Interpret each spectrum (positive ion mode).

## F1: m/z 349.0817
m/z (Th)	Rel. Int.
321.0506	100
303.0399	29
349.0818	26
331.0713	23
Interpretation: Precursor loses H2O to 331.0713, C2H4 to 321.0506, C2H6O to 303.0399. Formula candidates: C19H13N2O5+ (82% of fragment height); C17H18O6P+ (77% of fragment height). If right, neutral C19H12N2O5, [M+H]+. Elutes at 33.1 min.

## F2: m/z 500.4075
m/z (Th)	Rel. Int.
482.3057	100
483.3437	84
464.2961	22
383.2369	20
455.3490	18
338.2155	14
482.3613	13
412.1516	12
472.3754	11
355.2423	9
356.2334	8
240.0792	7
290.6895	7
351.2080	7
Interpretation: Precursor loses C2H4 to 472.3754, C2H7N to 455.3490. Elutes at 34.1 min.

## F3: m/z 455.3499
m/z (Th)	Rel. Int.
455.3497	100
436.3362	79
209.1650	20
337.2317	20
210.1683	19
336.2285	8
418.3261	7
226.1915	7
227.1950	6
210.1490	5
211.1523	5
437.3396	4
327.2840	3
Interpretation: Tentative composition C24H45N4O4+. What was isolated is the M+2 isotope of that ion. Elutes at 34.3 min.

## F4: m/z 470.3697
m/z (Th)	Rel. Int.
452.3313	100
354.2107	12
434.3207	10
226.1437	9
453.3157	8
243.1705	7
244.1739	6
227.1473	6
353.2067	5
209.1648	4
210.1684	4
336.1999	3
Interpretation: Composition C24H48N5O4+; not identified further. This scan alone may not settle the call. Elutes at 34.4 min.

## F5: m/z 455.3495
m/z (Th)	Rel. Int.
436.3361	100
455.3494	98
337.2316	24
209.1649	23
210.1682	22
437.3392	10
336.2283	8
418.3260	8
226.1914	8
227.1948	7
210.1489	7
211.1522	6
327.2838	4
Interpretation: Tentative composition C24H45N4O4+. What was isolated is the M+2 isotope of that ion. Elutes at 34.9 min.

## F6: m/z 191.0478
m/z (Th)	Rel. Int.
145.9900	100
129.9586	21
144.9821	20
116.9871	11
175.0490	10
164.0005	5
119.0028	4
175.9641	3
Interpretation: Likely metal adduct ion. (p = 0.59). Elutes at 36.2 min.

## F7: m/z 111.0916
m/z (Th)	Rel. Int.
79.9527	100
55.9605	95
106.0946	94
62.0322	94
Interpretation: Composition C6H11N2+; not identified further. Much of the strong signal is not assigned to this ion. Elutes at 36.5 min.

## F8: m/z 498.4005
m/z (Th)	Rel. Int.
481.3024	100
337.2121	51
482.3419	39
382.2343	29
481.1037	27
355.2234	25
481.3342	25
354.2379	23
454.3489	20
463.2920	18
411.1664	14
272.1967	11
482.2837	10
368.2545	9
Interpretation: Composition C26H52N5O4+; not identified further. This scan alone may not settle the call. Much of the strong signal is not assigned to this ion. Elutes at 36.5 min.

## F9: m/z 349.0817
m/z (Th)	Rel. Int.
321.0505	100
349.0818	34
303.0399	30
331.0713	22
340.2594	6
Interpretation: Precursor loses H2O to 331.0713, C2H4 to 321.0505, C2H6O to 303.0399. Formula candidates: C19H13N2O5+ (83% of fragment height); C17H18O6P+ (78% of fragment height). If right, neutral C19H12N2O5, [M+H]+. Assuming C19H13N2O5+: peaks explained: 331.0713 C19H11N2O4+, 321.0505 C17H9N2O5+. Elutes at 37.9 min.

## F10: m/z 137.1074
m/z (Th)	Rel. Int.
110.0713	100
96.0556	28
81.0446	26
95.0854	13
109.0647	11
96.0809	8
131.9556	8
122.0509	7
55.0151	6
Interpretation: Precursor loses C4H8 to 81.0446. Assigned ions: 96.0809 C6H10N+, 95.0854 C7H11+, 81.0446 C4H5N2+. Tentative composition C8H13N2+. Much of the strong signal is not assigned to this ion. Elutes at 38.6 min.

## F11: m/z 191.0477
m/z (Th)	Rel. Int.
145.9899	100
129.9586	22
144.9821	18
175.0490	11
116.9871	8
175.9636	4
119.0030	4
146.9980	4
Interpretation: Likely metal adduct ion. (p = 0.59). Elutes at 39.0 min.

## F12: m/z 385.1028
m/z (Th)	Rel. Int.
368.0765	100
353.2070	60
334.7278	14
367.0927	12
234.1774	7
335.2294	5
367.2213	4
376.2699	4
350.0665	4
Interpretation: Precursor loses NH3 to 368.0765, H2O to 367.0927. Elutes at 40.6 min.

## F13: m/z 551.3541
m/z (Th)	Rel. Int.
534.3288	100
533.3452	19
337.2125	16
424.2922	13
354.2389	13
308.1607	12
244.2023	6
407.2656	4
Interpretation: Precursor loses NH3 to 534.3288, H2O to 533.3452. Tentative composition C27H47N6O6+. (p = 0.55). Elutes at 40.8 min.

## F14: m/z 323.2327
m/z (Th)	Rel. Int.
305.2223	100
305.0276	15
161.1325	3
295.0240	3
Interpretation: Precursor loses H2O to 305.2223. Tentative composition C18H31N2O3+. (p = 0.54). Elutes at 41.3 min.

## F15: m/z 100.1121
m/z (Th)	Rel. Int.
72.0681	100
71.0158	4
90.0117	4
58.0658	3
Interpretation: Composition C6H14N+; not identified further. Much of the strong signal is not assigned to this ion. Elutes at 41.9 min.

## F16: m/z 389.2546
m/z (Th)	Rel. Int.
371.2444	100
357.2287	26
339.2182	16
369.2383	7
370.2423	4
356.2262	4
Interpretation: Precursor loses H2O to 371.2444, CH4O to 357.2287. Formula candidates: C20H37O7+ (64% of fragment height); C21H33N4O3+ (68% of fragment height). If right, neutral C20H36O7, [M+H]+. Assuming C20H37O7+: fragments: 371.2444 C20H35O6+, 357.2287 C19H33O6+, 339.2182 C19H31O5+. Elutes at 42.5 min.

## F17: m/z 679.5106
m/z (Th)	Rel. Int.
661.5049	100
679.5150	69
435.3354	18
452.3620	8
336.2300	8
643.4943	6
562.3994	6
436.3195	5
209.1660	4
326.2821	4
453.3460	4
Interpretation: Fragments: 661.5049 C36H65N6O5+, 435.3354 C24H43N4O3+. Tentatively O=C1CCCCC(=O)NCCCCCCNC(=O)CCCCC(=O)NCCCCCCNC(=O)CCCCC(=O)NCCCCCCN1 (C36H66N6O6, [M+H]+). (p = 0.64). Elutes at 43.0 min.
Possible structures for C36H66N6O6 [M+H]+ (probability): O=C1CCCCC(=O)NCCCCCCNC(=O)CCCCC(=O)NCCCCCCNC(=O)CCCCC(=O)NCCCCCCN1, p=0.64; not listed, p=0.36

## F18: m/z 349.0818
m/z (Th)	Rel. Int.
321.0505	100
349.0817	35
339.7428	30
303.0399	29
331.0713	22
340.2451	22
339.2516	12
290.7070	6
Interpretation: Precursor loses H2O to 331.0713, C2H4 to 321.0505, C2H6O to 303.0399. Formula candidates: C19H13N2O5+ (45% of fragment height); C17H18O6P+ (43% of fragment height). If right, neutral C19H12N2O5, [M+H]+. Assuming C19H13N2O5+: main product ions: 331.0713 C19H11N2O4+, 321.0505 C17H9N2O5+. Elutes at 43.3 min.

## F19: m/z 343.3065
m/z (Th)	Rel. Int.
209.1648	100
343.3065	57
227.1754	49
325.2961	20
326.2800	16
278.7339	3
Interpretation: Precursor loses NH3 to 326.2800, H2O to 325.2961. Main product ions: 325.2961 C18H37N4O+, 227.1754 C12H23N2O2+. Composition C18H39N4O2+; not identified further. Elutes at 44.7 min.

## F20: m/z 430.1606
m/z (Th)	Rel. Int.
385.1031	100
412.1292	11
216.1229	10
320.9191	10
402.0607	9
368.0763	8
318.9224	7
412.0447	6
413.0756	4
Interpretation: Precursor loses C2H7N to 385.1031. Assigned ions: 385.1031 C19H17N2O7+, 216.1229 C10H18NO4+. Tentative composition C21H24N3O7+. (p = 0.52). Elutes at 45.3 min.
Possible structures for C21H23N3O7 [M+H]+ (probability): Amicycline, CN(C)C1C(=O)C(C(N)=O)=C(O)C2(O)C(=O)C3=C(O)c4c(ccc(N)c4O)CC3CC12, p=0.38; not listed, p=0.62

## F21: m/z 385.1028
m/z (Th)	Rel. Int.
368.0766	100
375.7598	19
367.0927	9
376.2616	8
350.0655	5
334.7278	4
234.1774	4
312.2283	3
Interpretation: Precursor loses NH3 to 368.0766. Formula candidates: C19H17N2O7+ (48% of fragment height); C11H21N4O9S+ (48% of fragment height). Assuming C19H17N2O7+: assigned ions: 368.0766 C19H14NO7+, 367.0927 C19H15N2O6+, 350.0655 C19H12NO6+. Elutes at 46.3 min.

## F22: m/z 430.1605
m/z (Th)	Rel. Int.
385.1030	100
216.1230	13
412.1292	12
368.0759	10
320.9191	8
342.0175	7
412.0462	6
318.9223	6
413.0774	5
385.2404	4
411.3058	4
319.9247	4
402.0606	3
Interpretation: Precursor loses C2H7N to 385.1030. Assigned ions: 385.1030 C19H17N2O7+, 216.1230 C10H18NO4+. Tentative composition C21H24N3O7+. (p = 0.52). Elutes at 46.5 min.
Possible structures for C21H23N3O7 [M+H]+ (probability): Amicycline, CN(C)C1C(=O)C(C(N)=O)=C(O)C2(O)C(=O)C3=C(O)c4c(ccc(N)c4O)CC3CC12, p=0.38; not listed, p=0.62

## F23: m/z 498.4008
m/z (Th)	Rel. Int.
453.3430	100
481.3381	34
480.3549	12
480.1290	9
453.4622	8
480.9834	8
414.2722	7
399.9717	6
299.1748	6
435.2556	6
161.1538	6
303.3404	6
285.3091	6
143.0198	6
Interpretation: Precursor loses C2H7N to 453.3430. Fragments with one fitting formula: 161.1538 C9H21O2+. Elutes at 46.7 min.

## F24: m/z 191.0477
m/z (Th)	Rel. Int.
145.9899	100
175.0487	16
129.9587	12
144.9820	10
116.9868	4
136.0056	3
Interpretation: Precursor loses C2H7N to 145.9899. Formula candidates: C6H11N2O3S+ (46% of fragment height). Elutes at 48.1 min.

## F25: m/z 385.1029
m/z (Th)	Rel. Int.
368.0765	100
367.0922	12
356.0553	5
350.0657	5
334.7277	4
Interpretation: Precursor loses NH3 to 368.0765, H2O to 367.0922. Main product ions: 368.0765 C19H14NO7+, 367.0922 C19H15N2O6+. Tentative composition C19H17N2O7+. (p = 0.61). Elutes at 48.4 min.
Possible structures for C19H16N2O7 [M+H]+ (probability): NC(=O)C1=C(O)C2(O)C(=O)c3c(cc4cccc(O)c4c3O)CC2C(N)C1=O, p=0.48; not listed, p=0.52

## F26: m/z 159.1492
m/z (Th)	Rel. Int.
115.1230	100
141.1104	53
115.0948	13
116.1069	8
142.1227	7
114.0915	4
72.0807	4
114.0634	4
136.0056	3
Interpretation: Peaks explained: 142.1227 C8H16NO+, 116.1069 C6H14NO+, 115.1230 C6H15N2+. Likely formula C8H18N2O ([M+H]+, ion C8H19N2O+). (p = 0.77). Elutes at 48.7 min.

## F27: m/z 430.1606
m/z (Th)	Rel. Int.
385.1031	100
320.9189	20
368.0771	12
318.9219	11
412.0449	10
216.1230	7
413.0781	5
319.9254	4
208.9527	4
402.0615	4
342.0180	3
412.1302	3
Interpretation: Precursor loses C2H7N to 385.1031. Main product ions: 385.1031 C19H17N2O7+, 216.1230 C10H18NO4+. Tentative composition C21H24N3O7+. (p = 0.52). Elutes at 49.3 min.
Possible structures for C21H23N3O7 [M+H]+ (probability): Amicycline, CN(C)C1C(=O)C(C(N)=O)=C(O)C2(O)C(=O)C3=C(O)c4c(ccc(N)c4O)CC3CC12, p=0.38; not listed, p=0.62

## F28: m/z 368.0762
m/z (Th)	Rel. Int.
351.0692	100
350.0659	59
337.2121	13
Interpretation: Precursor loses H2O to 350.0659. Formula candidates: C14H19KNO8+ (77% of fragment height). Elutes at 49.3 min.

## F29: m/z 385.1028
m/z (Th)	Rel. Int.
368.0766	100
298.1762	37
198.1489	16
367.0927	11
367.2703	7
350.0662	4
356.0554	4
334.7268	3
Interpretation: Precursor loses NH3 to 368.0766, H2O to 367.0927. Elutes at 49.6 min.

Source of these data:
Source given for the study: environmental samples
MS platform: LTQ Orbitrap Velos Pro
Treatment: DBNPA biocide
Material: stream water
Setting: Laurel stream
Health: hydraulic fracturing impacted
Microcosm type: abiotic
Time: day 14
Study: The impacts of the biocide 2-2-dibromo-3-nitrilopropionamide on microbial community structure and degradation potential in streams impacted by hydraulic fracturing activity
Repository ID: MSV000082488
